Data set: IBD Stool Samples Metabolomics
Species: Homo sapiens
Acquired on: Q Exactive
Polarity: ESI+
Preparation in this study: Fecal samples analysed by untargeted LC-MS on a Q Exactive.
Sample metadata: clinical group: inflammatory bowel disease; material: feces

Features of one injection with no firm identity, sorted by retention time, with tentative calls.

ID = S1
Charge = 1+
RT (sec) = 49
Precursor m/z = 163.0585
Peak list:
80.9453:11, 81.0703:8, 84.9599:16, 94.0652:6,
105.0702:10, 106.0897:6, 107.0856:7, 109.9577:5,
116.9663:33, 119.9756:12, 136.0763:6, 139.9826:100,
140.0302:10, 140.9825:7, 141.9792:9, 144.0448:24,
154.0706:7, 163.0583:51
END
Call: Ion formula C9H8NO2+; adduct and structure open. The selected precursor is its M+1 isotope peak.

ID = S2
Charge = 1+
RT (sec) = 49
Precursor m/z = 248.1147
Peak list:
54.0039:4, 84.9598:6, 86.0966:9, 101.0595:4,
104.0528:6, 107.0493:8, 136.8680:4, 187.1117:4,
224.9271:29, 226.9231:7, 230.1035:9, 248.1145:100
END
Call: Tentative composition C11H14N5O2+. This scan alone may not settle the call.

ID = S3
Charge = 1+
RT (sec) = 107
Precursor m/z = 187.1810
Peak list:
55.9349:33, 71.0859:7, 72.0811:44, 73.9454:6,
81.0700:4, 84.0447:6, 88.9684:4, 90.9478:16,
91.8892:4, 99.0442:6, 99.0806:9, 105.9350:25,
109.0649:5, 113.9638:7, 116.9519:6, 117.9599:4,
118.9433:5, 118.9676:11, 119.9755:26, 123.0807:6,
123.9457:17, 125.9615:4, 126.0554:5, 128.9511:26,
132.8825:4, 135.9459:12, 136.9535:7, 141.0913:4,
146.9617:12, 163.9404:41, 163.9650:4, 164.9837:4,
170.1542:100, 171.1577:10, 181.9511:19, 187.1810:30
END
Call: C10H23N2O+; most likely C10H22N2O as [M+H]+. No structure assigned. Much of the strong signal is not assigned to this ion.

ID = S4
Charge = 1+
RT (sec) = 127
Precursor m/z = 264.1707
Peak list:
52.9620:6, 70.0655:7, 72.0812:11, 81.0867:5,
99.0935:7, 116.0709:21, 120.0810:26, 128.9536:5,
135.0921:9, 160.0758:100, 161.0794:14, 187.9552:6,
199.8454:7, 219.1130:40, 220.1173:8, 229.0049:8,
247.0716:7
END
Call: Tentative composition C14H22N3O2+.
Chance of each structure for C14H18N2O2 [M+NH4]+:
- 4-AcO-DMT, CC(=O)Oc1cccc2[nH]cc(CCN(C)C)c12 0.06
- N-[2-(5-hydroxy-1H-indol-3-yl)ethyl]-2-methylpropanamide, CC(C)C(=O)NCCc1c[nH]c2ccc(O)cc12 0.04
- something else 0.90
Peak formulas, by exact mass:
- 219.1130 = C12H15N2O2+ loss of C2H7N
- 160.0758 = C10H10NO+
- 135.0921 = C8H11N2+
- 120.0810 = C8H10N+
- 116.0709 = C5H10NO2+
- 72.0812 = C4H10N+
- 70.0655 = C4H8N+

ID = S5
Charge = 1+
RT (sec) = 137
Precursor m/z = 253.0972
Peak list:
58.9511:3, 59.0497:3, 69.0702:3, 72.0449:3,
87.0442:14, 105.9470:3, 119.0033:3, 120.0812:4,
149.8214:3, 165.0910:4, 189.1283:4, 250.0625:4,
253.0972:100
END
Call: Tentative formulas, best first: C15H13N2O2+ 0.75. If right, neutral C15H12N2O2, [M+H]+. Under C15H13N2O2+: peaks explained: 87.0442 C4H7O2+, 72.0449 C3H6NO+, 59.0497 C3H7O+.

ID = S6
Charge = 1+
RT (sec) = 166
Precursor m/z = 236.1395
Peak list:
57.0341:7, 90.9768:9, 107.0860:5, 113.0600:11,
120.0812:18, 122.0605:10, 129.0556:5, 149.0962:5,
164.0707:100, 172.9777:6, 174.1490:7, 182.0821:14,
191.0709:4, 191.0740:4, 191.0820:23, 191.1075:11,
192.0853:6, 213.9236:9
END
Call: Tentative composition C12H18N3O2+. Another ion of the same compound would help confirm this.
Peak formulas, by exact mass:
- 191.0820 = C10H11N2O2+ loss of C2H7N
- 164.0707 = C9H10NO2+ loss of C3H8N2
- 149.0962 = C10H13O+ loss of C2H5N3O
- 122.0605 = C7H8NO+
- 120.0812 = C8H10N+
- 113.0600 = C6H9O2+
- 107.0860 = C8H11+
- 57.0341 = C3H5O+

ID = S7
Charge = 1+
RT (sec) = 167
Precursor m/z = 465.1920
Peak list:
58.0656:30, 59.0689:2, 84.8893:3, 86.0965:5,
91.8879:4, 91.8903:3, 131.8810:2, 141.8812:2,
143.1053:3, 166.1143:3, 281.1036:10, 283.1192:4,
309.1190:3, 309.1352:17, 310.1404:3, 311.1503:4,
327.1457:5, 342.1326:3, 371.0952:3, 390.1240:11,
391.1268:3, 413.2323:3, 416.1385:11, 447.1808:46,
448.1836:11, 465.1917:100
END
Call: Tentatively CCOc1ccc(S(=O)(=O)NCCNC)cc1-c1nc2c(CCCO)nn(C)c2c(=O)[nH]1 or a related isomer (C20H28N6O5S, [M+H]+). Likely class: Benzene and substituted derivatives.
Peak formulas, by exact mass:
- 465.1917 = C20H29N6O5S+ (precursor)
- 447.1808 = C20H27N6O4S+ loss of H2O
- 416.1385 = C19H22N5O4S+ loss of CH7NO
- 390.1240 = C17H20N5O4S+ loss of C3H9NO
- 86.0965 = C5H12N+
- 58.0656 = C3H8N+

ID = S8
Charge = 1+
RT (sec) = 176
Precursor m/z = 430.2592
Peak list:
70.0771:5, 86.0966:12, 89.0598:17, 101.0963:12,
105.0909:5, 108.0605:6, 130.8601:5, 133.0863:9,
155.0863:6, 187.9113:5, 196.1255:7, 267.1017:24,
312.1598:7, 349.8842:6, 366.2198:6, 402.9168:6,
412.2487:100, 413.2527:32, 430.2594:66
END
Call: Tentative composition C25H36NO5+.
Peak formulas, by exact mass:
- 430.2594 = C25H36NO5+ (precursor)
- 412.2487 = C25H34NO4+ loss of H2O
- 312.1598 = C19H22NO3+
- 155.0863 = C12H11+
- 105.0909 = C5H13O2+
- 101.0963 = C6H13O+
- 86.0966 = C5H12N+

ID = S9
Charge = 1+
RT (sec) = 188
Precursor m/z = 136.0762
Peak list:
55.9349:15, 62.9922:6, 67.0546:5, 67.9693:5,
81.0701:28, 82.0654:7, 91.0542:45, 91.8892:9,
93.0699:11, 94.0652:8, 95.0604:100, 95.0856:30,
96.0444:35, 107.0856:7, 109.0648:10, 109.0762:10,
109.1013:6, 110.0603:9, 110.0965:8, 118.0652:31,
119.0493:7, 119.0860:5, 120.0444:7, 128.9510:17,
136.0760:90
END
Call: Ion formula C8H10NO+; adduct and structure open.

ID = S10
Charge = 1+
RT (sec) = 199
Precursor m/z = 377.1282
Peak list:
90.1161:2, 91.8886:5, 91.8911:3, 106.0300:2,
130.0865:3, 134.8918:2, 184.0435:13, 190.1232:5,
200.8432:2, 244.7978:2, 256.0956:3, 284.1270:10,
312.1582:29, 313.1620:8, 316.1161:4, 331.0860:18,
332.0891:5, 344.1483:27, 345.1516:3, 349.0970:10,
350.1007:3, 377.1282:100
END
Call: Precursor loses C2H4 to 349.0970, C2H6O to 331.0860. By mass alone: 130.0865 C6H12NO2+. Tentative formulas, best first: C17H21N4O4S+ 0.49.

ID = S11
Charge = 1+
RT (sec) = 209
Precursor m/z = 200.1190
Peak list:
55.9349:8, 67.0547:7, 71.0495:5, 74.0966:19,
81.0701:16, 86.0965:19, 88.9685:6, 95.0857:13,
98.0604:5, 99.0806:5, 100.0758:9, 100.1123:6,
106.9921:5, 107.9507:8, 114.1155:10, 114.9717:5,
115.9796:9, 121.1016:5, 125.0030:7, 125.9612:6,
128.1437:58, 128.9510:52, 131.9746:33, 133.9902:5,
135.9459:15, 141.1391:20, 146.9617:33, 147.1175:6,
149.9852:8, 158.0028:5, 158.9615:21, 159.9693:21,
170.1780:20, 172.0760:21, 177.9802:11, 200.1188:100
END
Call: By mass alone: 147.1175 C11H15+, 121.1016 C9H13+, 100.1123 C6H14N+, 95.0857 C7H11+, 86.0965 C5H12N+, 81.0701 C6H9+, 74.0966 C4H12N+, 67.0547 C5H7+. Often a marker: 86.0965 (leucine or isoleucine immonium); isomers are possible.

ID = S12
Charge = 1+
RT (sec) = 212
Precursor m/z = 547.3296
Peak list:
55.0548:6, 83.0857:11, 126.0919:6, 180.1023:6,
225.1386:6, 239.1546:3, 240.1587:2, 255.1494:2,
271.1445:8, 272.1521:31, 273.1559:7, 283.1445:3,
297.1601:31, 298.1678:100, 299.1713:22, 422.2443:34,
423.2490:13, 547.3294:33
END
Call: Tentative composition C32H43N4O4+. This scan alone may not settle the call.
Peak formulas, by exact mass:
- 547.3294 = C32H43N4O4+ (precursor)
- 422.2443 = C25H32N3O3+
- 298.1678 = C18H22N2O2+•
- 297.1601 = C18H21N2O2+
- 272.1521 = C16H20N2O2+•
- 271.1445 = C16H19N2O2+
- 225.1386 = C15H17N2+
- 180.1023 = C10H14NO2+
- 126.0919 = C7H12NO+
- 83.0857 = C6H11+
- 55.0548 = C4H7+

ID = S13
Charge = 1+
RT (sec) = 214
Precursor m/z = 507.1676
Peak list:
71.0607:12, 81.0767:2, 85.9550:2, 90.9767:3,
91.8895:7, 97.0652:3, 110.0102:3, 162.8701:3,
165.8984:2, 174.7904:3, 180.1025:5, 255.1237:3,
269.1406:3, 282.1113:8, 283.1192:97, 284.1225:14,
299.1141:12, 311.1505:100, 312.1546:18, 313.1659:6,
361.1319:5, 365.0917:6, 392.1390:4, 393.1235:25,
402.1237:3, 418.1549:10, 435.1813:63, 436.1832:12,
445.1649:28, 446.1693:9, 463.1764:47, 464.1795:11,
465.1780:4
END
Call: C21H27N6O7S+; most likely C21H26N6O7S as [M+H]+. No structure assigned.
Chance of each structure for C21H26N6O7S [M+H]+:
- CCCc1nn(C)c2c(=O)[nH]c(-c3cc(S(=O)(=O)NCCNC(=O)C(=O)O)ccc3OCC)nc12 (in silico) 0.15
- CCCc1nc(C)c2c(=O)[nH]c(-c3cc(S(=O)(=O)NCCNC(=O)C(=O)O)ccc3OCC)nn12 0.04
- something else 0.81
Peak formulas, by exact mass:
- 463.1764 = C20H27N6O5S+ loss of CO2
- 445.1649 = C20H25N6O4S+ loss of CH2O3
- 435.1813 = C19H27N6O4S+ loss of C2O3
- 418.1549 = C19H24N5O4S+ loss of C2H3NO3
- 393.1235 = C17H21N4O5S+
- 392.1390 = C17H22N5O4S+
- 365.0917 = C15H17N4O5S+
- 180.1025 = C10H14NO2+
- 71.0607 = C3H7N2+

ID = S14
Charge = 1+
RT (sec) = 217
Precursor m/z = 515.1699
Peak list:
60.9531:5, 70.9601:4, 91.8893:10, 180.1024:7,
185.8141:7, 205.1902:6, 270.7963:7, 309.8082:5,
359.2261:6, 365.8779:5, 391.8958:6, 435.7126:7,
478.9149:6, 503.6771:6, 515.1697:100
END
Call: Ion formula C21H28N6NaO6S+; adduct and structure open. Another ion of the same compound would help confirm this.

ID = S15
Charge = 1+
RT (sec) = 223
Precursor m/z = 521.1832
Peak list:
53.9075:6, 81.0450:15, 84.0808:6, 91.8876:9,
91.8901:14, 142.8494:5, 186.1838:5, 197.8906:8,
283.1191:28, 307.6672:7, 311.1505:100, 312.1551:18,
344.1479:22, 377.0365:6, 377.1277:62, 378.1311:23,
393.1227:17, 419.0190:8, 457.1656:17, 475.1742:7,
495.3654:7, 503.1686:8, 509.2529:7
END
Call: By mass alone: 84.0808 C5H10N+, 81.0450 C4H5N2+.

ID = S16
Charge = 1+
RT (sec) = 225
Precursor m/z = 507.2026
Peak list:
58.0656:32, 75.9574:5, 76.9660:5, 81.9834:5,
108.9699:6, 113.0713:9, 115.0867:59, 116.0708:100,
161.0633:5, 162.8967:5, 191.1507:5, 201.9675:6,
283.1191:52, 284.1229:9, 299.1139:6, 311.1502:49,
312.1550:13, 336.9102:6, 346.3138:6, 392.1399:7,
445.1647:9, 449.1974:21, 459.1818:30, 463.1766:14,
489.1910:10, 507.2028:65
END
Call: C22H31N6O6S+; most likely C22H30N6O6S as [M+H]+. No structure assigned. Likely class: Benzene and substituted derivatives.
Chance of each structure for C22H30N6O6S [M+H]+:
- CCCc1nc(C)c2c(=O)[nH]c(-c3cc(S(=O)(=O)NCCNC(=O)C(C)O)ccc3OCC)nn12 (in silico) 0.20
- something else 0.80
Peak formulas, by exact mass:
- 507.2028 = C22H31N6O6S+ (precursor)
- 489.1910 = C22H29N6O5S+ loss of H2O
- 463.1766 = C20H27N6O5S+ loss of C2H4O
- 459.1818 = C21H27N6O4S+ loss of CH4O2
- 449.1974 = C20H29N6O4S+ loss of C2H2O2
- 445.1647 = C20H25N6O4S+ loss of C2H6O2
- 392.1399 = C17H22N5O4S+
- 191.1507 = C7H19N4O2+
- 161.0633 = C7H13O2S+
- 116.0708 = C5H10NO2+
- 115.0867 = C5H11N2O+
- 113.0713 = C5H9N2O+
- 58.0656 = C3H8N+
